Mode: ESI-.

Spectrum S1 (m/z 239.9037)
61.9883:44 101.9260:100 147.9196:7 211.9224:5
Likely inorganic or metal-containing ion. Confidence 0.80. Observed at 27.7 min. Energy setting: 53.

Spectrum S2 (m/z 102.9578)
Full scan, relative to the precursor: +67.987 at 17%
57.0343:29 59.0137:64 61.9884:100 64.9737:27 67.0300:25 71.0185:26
Unknown. Observed at 28.5 min. Energy setting: 53.

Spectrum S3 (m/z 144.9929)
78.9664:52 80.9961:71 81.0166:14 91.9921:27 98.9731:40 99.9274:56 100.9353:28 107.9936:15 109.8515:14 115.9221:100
Likely inorganic or metal-containing ion. Confidence 0.80. The spectrum may be mixed. Observed at 28.0 min. Energy setting: 53.

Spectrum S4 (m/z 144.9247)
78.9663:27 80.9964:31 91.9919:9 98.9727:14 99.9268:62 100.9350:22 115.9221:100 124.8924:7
Likely inorganic or metal-containing ion. Confidence 0.80. The spectrum may be mixed. Observed at 28.8 min. Energy setting: 53.

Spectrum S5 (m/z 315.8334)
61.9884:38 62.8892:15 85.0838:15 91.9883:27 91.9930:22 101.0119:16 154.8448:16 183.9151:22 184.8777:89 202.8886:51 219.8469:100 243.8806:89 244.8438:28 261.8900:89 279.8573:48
Likely inorganic or metal-containing ion. Confidence 0.80. Observed at 29.1 min. Energy setting: 53.

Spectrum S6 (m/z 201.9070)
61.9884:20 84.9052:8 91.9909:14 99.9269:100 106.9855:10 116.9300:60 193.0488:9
Likely inorganic or metal-containing ion. Confidence 0.80. Observed at 30.1 min. Energy setting: 53.

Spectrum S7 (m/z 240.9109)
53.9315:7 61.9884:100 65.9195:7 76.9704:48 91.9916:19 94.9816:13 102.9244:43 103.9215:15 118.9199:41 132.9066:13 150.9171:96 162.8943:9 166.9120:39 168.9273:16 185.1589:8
Likely inorganic or metal-containing ion. Confidence 0.80. The spectrum may be mixed. Observed at 28.8 min. Energy setting: 53.

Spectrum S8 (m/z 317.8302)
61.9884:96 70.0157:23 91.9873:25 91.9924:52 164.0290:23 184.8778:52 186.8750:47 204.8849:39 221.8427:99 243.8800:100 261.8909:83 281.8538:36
Likely inorganic or metal-containing ion. Confidence 0.80. Observed at 29.4 min. Energy setting: 53.

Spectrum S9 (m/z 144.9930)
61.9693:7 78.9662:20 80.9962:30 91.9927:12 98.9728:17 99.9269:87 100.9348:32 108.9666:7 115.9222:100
Likely inorganic or metal-containing ion. Confidence 0.80. The spectrum may be mixed. Observed at 28.8 min. Energy setting: 53.

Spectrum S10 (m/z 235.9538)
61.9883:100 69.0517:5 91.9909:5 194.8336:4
Candidate ion formulas, none certain: C5H3ClN3O4S-, score 0.16. Observed at 29.5 min. Energy setting: 53.

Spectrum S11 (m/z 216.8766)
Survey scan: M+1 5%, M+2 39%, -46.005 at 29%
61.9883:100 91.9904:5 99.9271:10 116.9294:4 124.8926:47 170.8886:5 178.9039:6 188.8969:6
Likely inorganic or metal-containing ion. Confidence 0.80. Observed at 30.1 min. Energy setting: 53.

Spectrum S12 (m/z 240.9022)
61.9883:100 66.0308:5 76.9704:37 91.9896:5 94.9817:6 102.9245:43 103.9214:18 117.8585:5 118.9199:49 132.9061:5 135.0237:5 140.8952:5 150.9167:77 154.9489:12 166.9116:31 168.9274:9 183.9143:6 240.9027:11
Likely inorganic or metal-containing ion. Confidence 0.80. Observed at 27.8 min. Energy setting: 53.

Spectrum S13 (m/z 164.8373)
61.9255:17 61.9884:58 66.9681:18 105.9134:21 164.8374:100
Likely inorganic or metal-containing ion. Confidence 0.65. Observed at 29.2 min. Energy setting: 53.

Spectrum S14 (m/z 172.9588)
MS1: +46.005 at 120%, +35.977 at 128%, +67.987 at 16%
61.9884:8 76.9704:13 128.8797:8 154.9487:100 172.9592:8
Likely inorganic or metal-containing ion. Confidence 0.80. Observed at 28.0 min. Energy setting: 53.

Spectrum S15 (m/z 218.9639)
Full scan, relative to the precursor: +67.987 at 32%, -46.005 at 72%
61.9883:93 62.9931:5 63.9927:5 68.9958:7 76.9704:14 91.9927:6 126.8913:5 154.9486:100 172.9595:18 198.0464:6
Losses from the precursor: CH2O2 to 172.9595, CH2O2 + H2O to 154.9486. Observed at 28.6 min. Energy setting: 53.

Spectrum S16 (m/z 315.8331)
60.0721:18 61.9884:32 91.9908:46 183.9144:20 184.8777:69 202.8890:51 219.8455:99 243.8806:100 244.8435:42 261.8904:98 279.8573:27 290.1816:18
Likely inorganic or metal-containing ion. Confidence 0.80. Observed at 29.6 min. Energy setting: 53.

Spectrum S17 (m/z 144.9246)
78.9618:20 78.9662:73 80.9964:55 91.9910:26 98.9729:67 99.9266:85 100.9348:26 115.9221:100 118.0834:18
Likely inorganic or metal-containing ion. Confidence 0.80. The spectrum may be mixed. Observed at 28.0 min. Energy setting: 53.

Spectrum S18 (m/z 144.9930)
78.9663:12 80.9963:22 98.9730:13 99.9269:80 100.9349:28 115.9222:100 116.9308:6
Likely inorganic or metal-containing ion. Confidence 0.80. The spectrum may be mixed. Observed at 29.3 min. Energy setting: 53.

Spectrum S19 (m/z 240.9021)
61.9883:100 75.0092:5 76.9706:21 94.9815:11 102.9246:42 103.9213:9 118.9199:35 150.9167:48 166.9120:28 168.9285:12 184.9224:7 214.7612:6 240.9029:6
Likely inorganic or metal-containing ion. Confidence 0.80. Observed at 27.3 min. Energy setting: 53.

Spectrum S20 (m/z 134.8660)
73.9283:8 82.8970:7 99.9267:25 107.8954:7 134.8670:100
Likely inorganic or metal-containing ion. Confidence 0.65. Observed at 29.6 min. Energy setting: 53.

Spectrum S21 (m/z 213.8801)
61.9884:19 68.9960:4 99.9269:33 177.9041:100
Likely inorganic or metal-containing ion. Confidence 0.80. Observed at 30.2 min. Energy setting: 53.

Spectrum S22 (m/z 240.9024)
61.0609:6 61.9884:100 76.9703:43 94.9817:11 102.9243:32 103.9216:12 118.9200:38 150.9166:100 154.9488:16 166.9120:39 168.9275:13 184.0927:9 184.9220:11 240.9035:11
Likely inorganic or metal-containing ion. Confidence 0.80. Observed at 28.6 min. Energy setting: 53.

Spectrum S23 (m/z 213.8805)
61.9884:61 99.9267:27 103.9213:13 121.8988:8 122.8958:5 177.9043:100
Likely inorganic or metal-containing ion. Confidence 0.80. Observed at 29.3 min. Energy setting: 53.

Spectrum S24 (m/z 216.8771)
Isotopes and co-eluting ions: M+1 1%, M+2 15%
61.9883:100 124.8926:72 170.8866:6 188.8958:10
Likely inorganic or metal-containing ion. Confidence 0.80. Observed at 29.3 min. Energy setting: 53.

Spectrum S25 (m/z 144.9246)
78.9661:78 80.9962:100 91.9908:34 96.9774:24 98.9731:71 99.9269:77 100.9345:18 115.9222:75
Likely inorganic or metal-containing ion. Confidence 0.80. The spectrum may be mixed. Observed at 27.6 min. Energy setting: 53.

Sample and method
Acquired on: Thermo Q Exactive Orbitrap
This injection: run type: blank
Data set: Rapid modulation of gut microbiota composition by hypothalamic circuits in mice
